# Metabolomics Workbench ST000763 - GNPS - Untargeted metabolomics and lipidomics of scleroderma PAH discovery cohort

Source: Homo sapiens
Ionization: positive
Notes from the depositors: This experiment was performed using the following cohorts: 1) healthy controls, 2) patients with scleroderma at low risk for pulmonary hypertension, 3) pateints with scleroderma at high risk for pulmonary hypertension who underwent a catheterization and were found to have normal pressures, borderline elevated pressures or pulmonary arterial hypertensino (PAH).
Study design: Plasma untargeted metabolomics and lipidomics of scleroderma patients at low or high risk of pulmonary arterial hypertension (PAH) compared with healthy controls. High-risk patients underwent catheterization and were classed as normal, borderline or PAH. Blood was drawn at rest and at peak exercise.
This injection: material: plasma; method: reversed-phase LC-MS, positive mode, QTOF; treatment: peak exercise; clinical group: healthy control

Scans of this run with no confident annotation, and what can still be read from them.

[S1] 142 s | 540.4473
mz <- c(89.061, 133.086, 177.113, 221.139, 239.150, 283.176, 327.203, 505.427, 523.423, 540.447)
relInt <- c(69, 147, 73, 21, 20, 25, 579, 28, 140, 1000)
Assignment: Likely formula C28H58O8 ([M+NH4]+, ion C28H62NO8+).
Peak assignments: 540.447 = C28H62NO8+ precursor; 523.423 = C28H59O8+ loss of NH3; 327.203 = C14H31O8+; 283.176 = C12H27O7+
Ranked candidates for C28H58O8 [M+NH4]+: CCCCCCCCCCCCCCOCCOCCOCCOCCOCCOCCOCCO 0.26; CCCCCCCCCCCCC(C)OCCOCCOCCOCCOCCOCCOCCO (in silico) 0.06; other 0.68

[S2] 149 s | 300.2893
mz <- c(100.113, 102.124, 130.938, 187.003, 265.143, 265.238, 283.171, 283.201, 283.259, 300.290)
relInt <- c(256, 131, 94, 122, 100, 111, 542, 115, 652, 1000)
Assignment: Ion formula C18H38NO2+; adduct and structure open.

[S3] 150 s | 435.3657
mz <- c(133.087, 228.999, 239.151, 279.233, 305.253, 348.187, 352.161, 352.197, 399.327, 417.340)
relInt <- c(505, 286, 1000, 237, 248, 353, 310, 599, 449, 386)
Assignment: Best ion formula, uncertain: C24H51O6+. This scan alone may not settle the call.

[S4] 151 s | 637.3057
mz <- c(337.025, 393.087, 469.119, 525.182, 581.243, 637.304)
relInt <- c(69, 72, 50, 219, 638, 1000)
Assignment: Best ion formula, uncertain: C33H51O8P2+. Another ion of the same compound would help confirm this.
Peak assignments: 637.304 = C33H51O8P2+ precursor; 581.243 = C29H43O8P2+ loss of C4H8; 525.182 = C25H35O8P2+ loss of C8H16; 469.119 = C21H27O8P2+ loss of C12H24; 393.087 = C15H23O8P2+; 337.025 = C11H15O8P2+

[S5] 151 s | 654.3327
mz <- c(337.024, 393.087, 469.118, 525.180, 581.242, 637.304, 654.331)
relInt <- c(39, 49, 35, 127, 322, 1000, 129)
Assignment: [M+NH4]+ of C33H50O8P2; best candidate, uncertain: CC(C)(C)c1ccc(OP2(=O)OCC3(CO2)COP(=O)(Oc2ccc(C(C)(C)C)cc2C(C)(C)C)OC3)c(C(C)(C)C)c1.
Peak assignments: 654.331 = C33H54NO8P2+ precursor; 637.304 = C33H51O8P2+ loss of NH3; 581.242 = C29H43O8P2+ loss of C4H11N; 525.180 = C25H35O8P2+ loss of C8H19N; 393.087 = C15H23O8P2+
Ranked candidates for C33H50O8P2 [M+NH4]+: CC(C)(C)c1ccc(OP2(=O)OCC3(CO2)COP(=O)(Oc2ccc(C(C)(C)C)cc2C(C)(C)C)OC3)c(C(C)(C)C)c1 0.63; other 0.37

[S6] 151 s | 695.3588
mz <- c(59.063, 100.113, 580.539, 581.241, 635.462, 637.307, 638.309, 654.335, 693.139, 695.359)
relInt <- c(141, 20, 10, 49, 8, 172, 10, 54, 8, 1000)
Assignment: Best ion formula, uncertain: C35H57N2O8P2+. Another ion of the same compound would help confirm this.
Peak assignments: 695.359 = C35H57N2O8P2+ precursor; 654.335 = C33H54NO8P2+ loss of C2H3N; 637.307 = C33H51O8P2+ loss of C2H6N2; 581.241 = C29H43O8P2+ loss of C6H14N2

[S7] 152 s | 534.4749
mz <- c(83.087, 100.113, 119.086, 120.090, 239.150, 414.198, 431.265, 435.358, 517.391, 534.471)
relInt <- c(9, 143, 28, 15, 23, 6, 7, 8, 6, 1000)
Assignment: Low-mass fragments fit 119.086 C9H11+, 100.113 C6H14N+. Ranked ion formulas (unconfirmed): C30H64NO6+ 0.12. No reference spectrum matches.

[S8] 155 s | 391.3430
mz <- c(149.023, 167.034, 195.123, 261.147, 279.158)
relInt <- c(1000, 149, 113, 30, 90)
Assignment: Ion formula C22H47O5+; adduct and structure open. This scan alone may not settle the call.

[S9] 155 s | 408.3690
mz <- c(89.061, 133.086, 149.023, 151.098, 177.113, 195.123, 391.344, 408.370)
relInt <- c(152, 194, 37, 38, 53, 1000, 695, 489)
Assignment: Tentatively 2-[2-[2-(2-tetradecoxyethoxy)ethoxy]ethoxy]ethanol, CCCCCCCCCCCCCCOCCOCCOCCOCCO or a related isomer (C22H46O5, [M+NH4]+).
Peak assignments: 408.370 = C22H50NO5+ precursor; 391.344 = C22H47O5+ loss of NH3; 195.123 = C8H19O5+
Ranked candidates for C22H46O5 [M+NH4]+: 2-[2-[2-(2-tetradecoxyethoxy)ethoxy]ethoxy]ethanol, CCCCCCCCCCCCCCOCCOCCOCCOCCO 0.51; other 0.49

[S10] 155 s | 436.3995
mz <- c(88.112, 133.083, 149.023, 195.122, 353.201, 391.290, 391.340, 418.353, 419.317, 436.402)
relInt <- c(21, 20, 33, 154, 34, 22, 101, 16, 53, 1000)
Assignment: Best ion formula, uncertain: C24H54NO5+. This scan alone may not settle the call.

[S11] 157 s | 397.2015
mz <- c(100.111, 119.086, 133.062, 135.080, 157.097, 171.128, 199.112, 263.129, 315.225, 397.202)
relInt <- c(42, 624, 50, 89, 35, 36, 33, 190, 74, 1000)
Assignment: Ion formula C24H29O5+; adduct and structure open.
Peak assignments: 397.202 = C24H29O5+ precursor; 263.129 = C15H19O4+ loss of C9H10O; 199.112 = C14H15O+ loss of C10H14O4; 119.086 = C9H11+
Ranked candidates for C24H30O6 [M+H-H2O]+: Dimethyldibenzylidene sorbitol, Cc1ccc(C2OC3COC(c4ccc(C)c(C)c4)OC3C(C(O)CO)O2)cc1C 0.21; Cc1ccc(C)c(C2OC3COC(c4cc(C)ccc4C)OC3C(C(O)CO)O2)c1 0.04; other 0.75

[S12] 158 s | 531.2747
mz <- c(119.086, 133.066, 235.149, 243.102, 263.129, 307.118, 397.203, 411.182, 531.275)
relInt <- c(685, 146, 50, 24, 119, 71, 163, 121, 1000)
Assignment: Best ion formula, uncertain: C33H39O6+. Another ion of the same compound would help confirm this.
Peak assignments: 531.275 = C33H39O6+ precursor; 411.182 = C24H27O6+ loss of C9H12; 397.203 = C24H29O5+ loss of C9H10O; 307.118 = C16H19O6+; 263.129 = C15H19O4+; 235.149 = C18H19+; 133.066 = C9H9O+; 119.086 = C9H11+

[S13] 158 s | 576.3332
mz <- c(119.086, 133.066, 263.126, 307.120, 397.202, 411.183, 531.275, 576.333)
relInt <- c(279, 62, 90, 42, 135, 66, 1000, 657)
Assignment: Mass differences fit C2H7N to 531.275. Low-mass fragments fit 119.086 C9H11+. Formula: undetermined. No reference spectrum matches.

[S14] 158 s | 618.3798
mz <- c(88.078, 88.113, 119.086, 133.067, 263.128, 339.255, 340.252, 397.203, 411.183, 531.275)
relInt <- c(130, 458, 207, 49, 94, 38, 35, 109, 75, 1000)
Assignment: Low-mass fragments fit 119.086 C9H11+, 88.113 C5H14N+. Formula: undetermined. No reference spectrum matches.

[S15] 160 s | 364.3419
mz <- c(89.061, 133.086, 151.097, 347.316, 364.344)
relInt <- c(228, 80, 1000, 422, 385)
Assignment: Likely 2-[2-(2-tetradecoxyethoxy)ethoxy]ethanol, CCCCCCCCCCCCCCOCCOCCOCCO or a close isomer (C20H42O4, [M+NH4]+). Class: Organooxygen compounds.
Peak assignments: 364.344 = C20H46NO4+ precursor; 347.316 = C20H43O4+ loss of NH3; 151.097 = C6H15O4+
Ranked candidates for C20H42O4 [M+NH4]+: 2-[2-(2-tetradecoxyethoxy)ethoxy]ethanol, CCCCCCCCCCCCCCOCCOCCOCCO 0.72; other 0.28

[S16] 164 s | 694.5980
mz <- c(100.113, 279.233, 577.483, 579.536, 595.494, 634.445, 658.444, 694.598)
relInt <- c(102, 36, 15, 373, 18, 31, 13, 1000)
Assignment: Ranked ion formulas (unconfirmed): C42H80NO6+ 0.69. Under C42H80NO6+: fragment formulas: 595.494 C36H67O6+, 579.536 C37H71O4+, 279.233 C18H31O2+. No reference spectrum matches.

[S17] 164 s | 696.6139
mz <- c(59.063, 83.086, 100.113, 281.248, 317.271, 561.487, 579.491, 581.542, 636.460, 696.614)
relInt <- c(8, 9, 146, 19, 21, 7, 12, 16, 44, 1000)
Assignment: Low-mass fragments fit 100.113 C6H14N+, 83.086 C6H11+. Formula: undetermined. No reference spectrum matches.

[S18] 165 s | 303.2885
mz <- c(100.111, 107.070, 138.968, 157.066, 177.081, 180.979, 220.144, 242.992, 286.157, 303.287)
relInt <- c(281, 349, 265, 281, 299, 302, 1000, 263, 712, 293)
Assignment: Best ion formula, uncertain: C18H39O3+. Another ion of the same compound would help confirm this. Some main peaks are unassigned, so the spectrum may be mixed.

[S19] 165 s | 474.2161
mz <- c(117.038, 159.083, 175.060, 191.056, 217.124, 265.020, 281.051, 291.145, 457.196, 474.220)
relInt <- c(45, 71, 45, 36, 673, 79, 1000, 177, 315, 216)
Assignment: Reads as siloxane background ion.

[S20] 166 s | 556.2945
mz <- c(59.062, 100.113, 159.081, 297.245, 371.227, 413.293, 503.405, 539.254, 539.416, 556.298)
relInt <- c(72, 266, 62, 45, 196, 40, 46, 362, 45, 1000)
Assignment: Low-mass fragments fit 100.113 C6H14N+. Ranked ion formulas (unconfirmed): C28H46NO8S+ 0.08. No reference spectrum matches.

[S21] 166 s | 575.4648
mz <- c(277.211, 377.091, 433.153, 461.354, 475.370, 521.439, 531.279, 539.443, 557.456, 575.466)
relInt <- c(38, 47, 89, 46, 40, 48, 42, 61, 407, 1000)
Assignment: Best ion formula, uncertain: C36H63O5+. This scan alone may not settle the call.
Peak assignments: 575.466 = C36H63O5+ precursor; 557.456 = C36H61O4+ loss of H2O; 521.439 = C36H57O2+ loss of 3 H2O

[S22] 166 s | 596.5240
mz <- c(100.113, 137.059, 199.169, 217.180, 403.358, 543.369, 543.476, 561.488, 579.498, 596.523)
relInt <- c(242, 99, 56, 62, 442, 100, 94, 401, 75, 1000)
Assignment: Best ion formula, uncertain: C36H70NO5+. Another ion of the same compound would help confirm this.
Peak assignments: 596.523 = C36H70NO5+ precursor; 579.498 = C36H67O5+ loss of NH3; 561.488 = C36H65O4+ loss of H2O + NH3; 543.476 = C36H63O3+ loss of 2 H2O + NH3; 217.180 = C12H25O3+; 199.169 = C12H23O2+; 137.059 = C8H9O2+

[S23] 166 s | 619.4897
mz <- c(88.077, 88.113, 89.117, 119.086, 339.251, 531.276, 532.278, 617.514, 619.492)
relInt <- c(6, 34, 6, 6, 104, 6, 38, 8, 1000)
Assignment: Best ion formula, uncertain: C36H68NaO6+. Another ion of the same compound would help confirm this.
Peak assignments: 619.492 = C36H68NaO6+ precursor; 339.251 = C18H36NaO4+; 119.086 = C9H11+

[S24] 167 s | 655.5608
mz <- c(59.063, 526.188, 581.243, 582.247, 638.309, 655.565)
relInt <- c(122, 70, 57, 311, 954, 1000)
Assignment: Ion formula C38H75N2O6+; adduct and structure open. Another ion of the same compound would help confirm this. Some main peaks are unassigned, so the spectrum may be mixed.

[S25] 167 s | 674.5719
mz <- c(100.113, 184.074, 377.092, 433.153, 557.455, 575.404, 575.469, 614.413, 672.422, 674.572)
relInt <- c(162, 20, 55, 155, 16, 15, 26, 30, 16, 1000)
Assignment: Best ion formula, uncertain: C42H76NO5+. This scan alone may not settle the call.

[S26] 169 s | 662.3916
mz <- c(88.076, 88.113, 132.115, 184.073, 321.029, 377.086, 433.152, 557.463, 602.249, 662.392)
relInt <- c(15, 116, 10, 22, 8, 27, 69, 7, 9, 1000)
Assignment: Low-mass fragments fit 88.076 C4H10NO+. Formula: undetermined. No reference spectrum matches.

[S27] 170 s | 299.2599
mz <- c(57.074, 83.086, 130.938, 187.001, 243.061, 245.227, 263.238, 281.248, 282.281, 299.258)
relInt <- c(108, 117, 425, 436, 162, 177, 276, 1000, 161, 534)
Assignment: Best ion formula, uncertain: C18H35O3+. This scan alone may not settle the call.
Peak assignments: 299.258 = C18H35O3+ precursor; 281.248 = C18H33O2+ loss of H2O; 263.238 = C18H31O+ loss of 2 H2O; 245.227 = C18H29+ loss of 3 H2O; 83.086 = C6H11+
Ranked candidates: 10-Oxooctadecanoic acid, CCCCCCCCC(=O)CCCCCCCCC(=O)O as [M+H]+ 0.16; 9-Oxooctadecanoic acid, CCCCCCCCCC(=O)CCCCCCCC(=O)O as [M+H]+ 0.05; 9,10-Dihydroxystearic acid, CCCCCCCCC(O)C(O)CCCCCCCC(=O)O as [M+H-H2O]+ 0.04; 12-Oxooctadecanoic acid, CCCCCCC(=O)CCCCCCCCCCC(=O)O as [M+H]+ 0.04; other 0.71

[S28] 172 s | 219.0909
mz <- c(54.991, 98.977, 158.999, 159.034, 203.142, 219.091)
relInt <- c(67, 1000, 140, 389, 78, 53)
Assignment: Reads as metal adduct ion.

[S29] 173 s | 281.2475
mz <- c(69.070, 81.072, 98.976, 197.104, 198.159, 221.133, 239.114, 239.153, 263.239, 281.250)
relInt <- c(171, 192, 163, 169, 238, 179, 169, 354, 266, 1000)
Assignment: Best ion formula, uncertain: C18H33O2+. May be an in-source fragment.

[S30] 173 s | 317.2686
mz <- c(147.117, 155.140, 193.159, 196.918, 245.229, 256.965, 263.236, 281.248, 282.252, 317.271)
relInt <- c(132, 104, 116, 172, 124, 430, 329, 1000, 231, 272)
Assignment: Tentatively 9,10-Dihydroxystearic acid, CCCCCCCCC(O)C(O)CCCCCCCC(=O)O or a related isomer (C18H36O4, [M+H]+).
Peak assignments: 317.271 = C18H37O4+ precursor; 281.248 = C18H33O2+ loss of 2 H2O; 263.236 = C18H31O+ loss of 3 H2O; 147.117 = C11H15+ loss of C7H22O4
Ranked candidates for C18H36O4 [M+H]+: 9,10-Dihydroxystearic acid, CCCCCCCCC(O)C(O)CCCCCCCC(=O)O 0.32; 10,11-dihydroxy stearic acid, CCCCCCCC(O)C(O)CCCCCCCCC(=O)O 0.04; other 0.64

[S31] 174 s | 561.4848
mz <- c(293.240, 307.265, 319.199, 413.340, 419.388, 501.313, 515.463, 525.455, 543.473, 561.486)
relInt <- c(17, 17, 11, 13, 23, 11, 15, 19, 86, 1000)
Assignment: Ranked ion formulas (unconfirmed): C31H65N2O6+ 0.34. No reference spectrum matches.

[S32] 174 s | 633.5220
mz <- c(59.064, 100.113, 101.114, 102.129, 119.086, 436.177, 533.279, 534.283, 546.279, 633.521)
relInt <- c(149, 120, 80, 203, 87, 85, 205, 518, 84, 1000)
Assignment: Low-mass fragments fit 119.086 C9H11+, 102.129 C6H16N+. Formula: undetermined. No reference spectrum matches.

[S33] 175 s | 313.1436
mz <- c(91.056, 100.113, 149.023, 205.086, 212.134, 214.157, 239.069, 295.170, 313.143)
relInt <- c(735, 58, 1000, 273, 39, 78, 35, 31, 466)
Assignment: Likely Benzyl butyl phthalate, CCCCOC(=O)c1ccccc1C(=O)OCc1ccccc1 or a close isomer (C19H20O4, [M+H]+). Class: Benzene and substituted derivatives. This scan alone may not settle the call.
Peak assignments: 313.143 = C19H21O4+ precursor; 205.086 = C12H13O3+ loss of C7H8O; 149.023 = C8H5O3+ loss of C11H16O
Ranked candidates for C19H20O4 [M+H]+: Benzyl butyl phthalate, CCCCOC(=O)c1ccccc1C(=O)OCc1ccccc1 0.80; other 0.20

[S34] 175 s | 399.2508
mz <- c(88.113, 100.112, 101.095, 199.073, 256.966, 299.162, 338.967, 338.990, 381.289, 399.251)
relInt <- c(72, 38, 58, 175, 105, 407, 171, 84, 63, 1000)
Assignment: [M+H]+ of C18H39O7P; best candidate, uncertain: Tri(butoxyethyl)phosphate, CCCCOCCOP(=O)(OCCOCCCC)OCCOCCCC. Class: Organic phosphoric acids and derivatives. This scan alone may not settle the call.
Peak assignments: 399.251 = C18H40O7P+ precursor; 299.162 = C12H28O6P+ loss of C6H12O; 199.073 = C6H16O5P+
Ranked candidates for C18H39O7P [M+H]+: Tri(butoxyethyl)phosphate, CCCCOCCOP(=O)(OCCOCCCC)OCCOCCCC 0.66; tris[1-(2-methylpropoxy)ethyl] phosphate, CC(C)COC(C)OP(=O)(OC(C)OCC(C)C)OC(C)OCC(C)C 0.03; other 0.31
